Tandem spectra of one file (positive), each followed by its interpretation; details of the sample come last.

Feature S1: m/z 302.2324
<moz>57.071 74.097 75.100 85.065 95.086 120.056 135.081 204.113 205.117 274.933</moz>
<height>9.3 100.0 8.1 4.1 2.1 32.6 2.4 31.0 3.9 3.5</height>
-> Best ion formula, uncertain: C16H32NO4+. Estimated probability 0.79. It comes off at 2.0 min.
Annotated peaks: m/z 57.071 C4H9+ | m/z 85.065 C5H9O+

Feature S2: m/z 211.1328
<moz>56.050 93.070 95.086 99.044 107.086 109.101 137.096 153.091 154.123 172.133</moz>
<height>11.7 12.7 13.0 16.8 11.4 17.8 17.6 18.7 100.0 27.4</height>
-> Likely formula C12H18O3 ([M+H]+, ion C12H19O3+). Some main peaks are unassigned, so the spectrum may be mixed. It comes off at 2.0 min.

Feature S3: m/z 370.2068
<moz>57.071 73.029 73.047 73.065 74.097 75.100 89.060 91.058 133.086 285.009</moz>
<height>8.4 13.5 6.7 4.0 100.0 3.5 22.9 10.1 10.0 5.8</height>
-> Formula candidates: C15H32NO9+ (64% of fragment height). Under C15H32NO9+: peaks explained: 89.060 C4H9O2+, 73.065 C4H9O+, 73.029 C3H5O2+, 57.071 C4H9+. It comes off at 2.0 min.

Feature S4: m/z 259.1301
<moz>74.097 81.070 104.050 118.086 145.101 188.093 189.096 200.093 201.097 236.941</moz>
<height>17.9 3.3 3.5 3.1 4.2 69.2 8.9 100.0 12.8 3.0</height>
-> No confident match or formula. It comes off at 2.1 min.

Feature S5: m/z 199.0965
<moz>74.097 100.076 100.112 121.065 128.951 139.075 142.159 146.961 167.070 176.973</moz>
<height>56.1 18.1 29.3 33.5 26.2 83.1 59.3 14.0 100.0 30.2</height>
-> Likely formula C10H14O4 ([M+H]+, ion C10H15O4+). Some main peaks are unassigned, so the spectrum may be mixed. It comes off at 2.1 min.

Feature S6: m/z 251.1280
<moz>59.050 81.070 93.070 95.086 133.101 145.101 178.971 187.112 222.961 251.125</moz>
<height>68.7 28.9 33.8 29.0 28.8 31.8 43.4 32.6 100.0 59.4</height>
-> Mass differences fit CH2O2 + H2O to 187.112. Fragments with one fitting formula: 95.086 C7H11+, 93.070 C7H9+, 81.070 C6H9+. It comes off at 2.1 min.

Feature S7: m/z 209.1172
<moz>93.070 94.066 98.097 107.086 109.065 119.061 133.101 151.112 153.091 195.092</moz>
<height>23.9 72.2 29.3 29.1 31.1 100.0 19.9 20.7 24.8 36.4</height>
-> Composition C12H17O3+; not identified further. Some main peaks are unassigned, so the spectrum may be mixed. It comes off at 2.1 min.

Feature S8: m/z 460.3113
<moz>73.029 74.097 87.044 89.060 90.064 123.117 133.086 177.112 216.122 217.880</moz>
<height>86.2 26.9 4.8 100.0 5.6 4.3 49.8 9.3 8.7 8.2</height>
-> Best ion formula, uncertain: C20H46NO10+. Estimated probability 0.57. It comes off at 2.2 min.
Annotated peaks: m/z 73.029 C3H5O2+ | m/z 87.044 C4H7O2+ | m/z 89.060 C4H9O2+ | m/z 123.117 C9H15+ | m/z 177.112 C8H17O4+

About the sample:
Source given for the study: environmental samples
Instrument: Q Exactive HF
Preparation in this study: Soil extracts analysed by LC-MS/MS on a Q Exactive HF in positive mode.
Material: forest soil
Method: positive mode LC-MS/MS, Q Exactive HF
Setting: forest
Data set: Tuebingen Forest Soil Meta-Metabolome
MassIVE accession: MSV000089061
